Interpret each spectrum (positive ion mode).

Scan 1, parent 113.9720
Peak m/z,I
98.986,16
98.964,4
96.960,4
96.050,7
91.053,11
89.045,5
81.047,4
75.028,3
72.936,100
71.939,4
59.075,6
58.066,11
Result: Reads as inorganic or metal-containing ion. Confidence 0.80. RT 0.3 min.

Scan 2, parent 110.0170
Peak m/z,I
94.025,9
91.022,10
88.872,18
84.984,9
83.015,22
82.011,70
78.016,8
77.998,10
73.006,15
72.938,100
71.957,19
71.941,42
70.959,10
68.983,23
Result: Reads as inorganic or metal-containing ion. Confidence 0.80. RT 0.4 min.

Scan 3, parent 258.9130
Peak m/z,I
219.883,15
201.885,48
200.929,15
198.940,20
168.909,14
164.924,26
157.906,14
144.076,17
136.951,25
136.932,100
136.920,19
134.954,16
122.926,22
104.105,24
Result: Reads as inorganic or metal-containing ion. Confidence 0.65. RT 0.4 min.

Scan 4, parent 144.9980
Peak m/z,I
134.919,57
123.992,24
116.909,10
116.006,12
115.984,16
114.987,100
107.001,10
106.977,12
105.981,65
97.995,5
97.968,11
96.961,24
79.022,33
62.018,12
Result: Reads as inorganic or metal-containing ion. Confidence 0.80. RT 0.6 min.

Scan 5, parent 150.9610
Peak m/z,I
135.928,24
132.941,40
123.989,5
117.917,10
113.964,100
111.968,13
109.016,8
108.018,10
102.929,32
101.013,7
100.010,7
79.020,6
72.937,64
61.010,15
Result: Reads as inorganic or metal-containing ion. Confidence 0.80. RT 0.7 min.

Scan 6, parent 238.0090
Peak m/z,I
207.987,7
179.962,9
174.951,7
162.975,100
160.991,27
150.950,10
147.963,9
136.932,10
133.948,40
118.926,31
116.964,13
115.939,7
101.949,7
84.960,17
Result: Reads as inorganic or metal-containing ion. Confidence 0.80. RT 0.8 min.

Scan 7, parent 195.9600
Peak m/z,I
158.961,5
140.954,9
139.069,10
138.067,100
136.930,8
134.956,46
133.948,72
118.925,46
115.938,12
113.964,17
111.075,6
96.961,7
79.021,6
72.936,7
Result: Reads as inorganic or metal-containing ion. Confidence 0.80. RT 0.8 min.

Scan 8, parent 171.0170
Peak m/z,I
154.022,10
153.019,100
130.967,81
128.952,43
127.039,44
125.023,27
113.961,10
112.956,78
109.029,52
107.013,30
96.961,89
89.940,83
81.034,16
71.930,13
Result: Reads as inorganic or metal-containing ion. Confidence 0.80. RT 1.1 min.

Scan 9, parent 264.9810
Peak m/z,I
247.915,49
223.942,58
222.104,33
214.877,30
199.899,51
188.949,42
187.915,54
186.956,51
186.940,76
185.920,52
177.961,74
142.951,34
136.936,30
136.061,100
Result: Reads as inorganic or metal-containing ion. Confidence 0.65. RT 1.1 min.

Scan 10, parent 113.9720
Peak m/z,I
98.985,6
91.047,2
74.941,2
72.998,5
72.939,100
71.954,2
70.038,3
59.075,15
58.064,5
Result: Reads as inorganic or metal-containing ion. Confidence 0.80. RT 1.2 min.

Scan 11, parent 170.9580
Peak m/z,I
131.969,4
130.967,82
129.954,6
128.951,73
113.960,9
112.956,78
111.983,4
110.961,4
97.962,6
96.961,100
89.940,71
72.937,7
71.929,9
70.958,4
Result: Reads as inorganic or metal-containing ion. Confidence 0.80. RT 1.2 min.

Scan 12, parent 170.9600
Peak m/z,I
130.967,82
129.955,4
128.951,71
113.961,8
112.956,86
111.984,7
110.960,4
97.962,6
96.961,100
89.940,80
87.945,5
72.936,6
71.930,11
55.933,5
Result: Reads as inorganic or metal-containing ion. Confidence 0.80. RT 1.2 min.

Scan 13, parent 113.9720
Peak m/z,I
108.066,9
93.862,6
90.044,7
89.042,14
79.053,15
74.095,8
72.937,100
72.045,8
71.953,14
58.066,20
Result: Reads as inorganic or metal-containing ion. Confidence 0.80. RT 1.9 min.

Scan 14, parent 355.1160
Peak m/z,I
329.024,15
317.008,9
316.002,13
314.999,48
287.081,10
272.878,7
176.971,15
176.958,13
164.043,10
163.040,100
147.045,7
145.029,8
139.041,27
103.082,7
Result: Tentative composition C20H19O6+. This scan alone may not settle the call. Some main peaks are unassigned, so the spectrum may be mixed. RT 2.1 min.

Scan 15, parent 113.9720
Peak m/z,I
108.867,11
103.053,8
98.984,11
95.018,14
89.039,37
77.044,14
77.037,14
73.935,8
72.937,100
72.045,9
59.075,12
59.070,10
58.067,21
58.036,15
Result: Reads as inorganic or metal-containing ion. This scan alone may not settle the call. Confidence 0.78. RT 2.3 min.

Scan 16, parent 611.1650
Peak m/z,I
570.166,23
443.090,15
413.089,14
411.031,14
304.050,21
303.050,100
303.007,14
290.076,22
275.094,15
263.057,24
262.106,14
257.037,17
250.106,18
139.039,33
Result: Tentative composition C27H31O16+. This scan alone may not settle the call. Confidence 0.82. RT 2.7 min.
Peak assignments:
- 139.039 C7H7O3+
- 263.057 C13H11O6+
- 275.094 C15H15O5+
- 303.050 C15H11O7+

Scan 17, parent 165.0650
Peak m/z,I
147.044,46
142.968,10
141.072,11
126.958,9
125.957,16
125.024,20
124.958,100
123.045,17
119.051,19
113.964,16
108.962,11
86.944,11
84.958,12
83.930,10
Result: Reads as inorganic or metal-containing ion. This scan alone may not settle the call. Confidence 0.73. RT 2.9 min.

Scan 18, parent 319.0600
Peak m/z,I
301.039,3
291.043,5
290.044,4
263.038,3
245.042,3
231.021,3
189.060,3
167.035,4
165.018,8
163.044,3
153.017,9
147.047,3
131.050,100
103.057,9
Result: Likely calcium adduct ion: CaC13H15N2O5+. Confidence 0.53. RT 3.4 min.

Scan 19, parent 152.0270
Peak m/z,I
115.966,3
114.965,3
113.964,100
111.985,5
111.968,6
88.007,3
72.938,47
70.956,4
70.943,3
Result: Reads as inorganic or metal-containing ion. Confidence 0.80. RT 4.3 min.

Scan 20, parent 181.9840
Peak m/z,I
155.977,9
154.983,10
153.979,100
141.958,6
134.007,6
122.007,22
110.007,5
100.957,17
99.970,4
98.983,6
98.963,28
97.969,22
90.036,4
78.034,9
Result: Reads as inorganic or metal-containing ion. Confidence 0.80. RT 5.0 min.

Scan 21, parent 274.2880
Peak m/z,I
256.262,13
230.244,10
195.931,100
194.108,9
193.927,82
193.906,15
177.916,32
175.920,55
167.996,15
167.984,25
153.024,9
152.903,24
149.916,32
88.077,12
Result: Reads as inorganic or metal-containing ion. Confidence 0.80. RT 5.4 min.

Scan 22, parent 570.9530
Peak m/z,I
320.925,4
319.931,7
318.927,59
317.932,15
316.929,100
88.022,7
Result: Reads as inorganic or metal-containing ion. Confidence 0.80. RT 5.9 min.

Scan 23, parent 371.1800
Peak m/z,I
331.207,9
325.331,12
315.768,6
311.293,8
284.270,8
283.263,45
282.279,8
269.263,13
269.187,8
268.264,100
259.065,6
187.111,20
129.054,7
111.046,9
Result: Reads as siloxane background ion. This scan alone may not settle the call. Confidence 0.93. RT 8.6 min.

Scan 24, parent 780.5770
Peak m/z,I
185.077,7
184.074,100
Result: Tentative composition C45H81NO7P+. What was isolated is the M+2 isotope of that ion. Confidence 0.50. RT 8.6 min.

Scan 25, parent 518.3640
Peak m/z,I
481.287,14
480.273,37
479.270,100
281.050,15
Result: Reads as siloxane background ion. This scan alone may not settle the call. Confidence 0.93. RT 10.5 min.

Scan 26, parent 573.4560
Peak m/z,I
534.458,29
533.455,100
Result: Reads as siloxane background ion. This scan alone may not settle the call. Confidence 0.93. RT 10.7 min.

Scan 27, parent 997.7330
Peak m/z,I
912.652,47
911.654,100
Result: Reads as siloxane background ion. This scan alone may not settle the call. Confidence 0.93. RT 11.5 min.

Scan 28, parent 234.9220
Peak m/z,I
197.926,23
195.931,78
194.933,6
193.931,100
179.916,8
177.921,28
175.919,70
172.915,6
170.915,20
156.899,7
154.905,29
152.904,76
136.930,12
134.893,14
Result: Reads as inorganic or metal-containing ion. Confidence 0.80. RT 11.7 min.

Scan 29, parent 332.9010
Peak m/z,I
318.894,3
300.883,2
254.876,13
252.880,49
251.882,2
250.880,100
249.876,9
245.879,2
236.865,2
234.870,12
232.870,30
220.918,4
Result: Reads as inorganic or metal-containing ion. Confidence 0.80. RT 11.7 min.

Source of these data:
Organism: Camellia sinensis
Material: green tea
Data set: Interlaboratory Comparison of Untargeted Mass Spectrometry Data Uncovers Underlying Causes for Variability
